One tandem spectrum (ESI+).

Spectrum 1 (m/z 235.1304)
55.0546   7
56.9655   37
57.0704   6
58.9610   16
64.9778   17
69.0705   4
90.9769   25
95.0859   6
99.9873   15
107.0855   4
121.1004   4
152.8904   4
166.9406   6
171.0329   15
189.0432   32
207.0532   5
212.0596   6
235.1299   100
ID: Tentative composition C12H20NaO3+. The call may need more than this one scan. RT = 4494 s

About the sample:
Mass spectrometer: Q Exactive Plus
Run type: blank
Method: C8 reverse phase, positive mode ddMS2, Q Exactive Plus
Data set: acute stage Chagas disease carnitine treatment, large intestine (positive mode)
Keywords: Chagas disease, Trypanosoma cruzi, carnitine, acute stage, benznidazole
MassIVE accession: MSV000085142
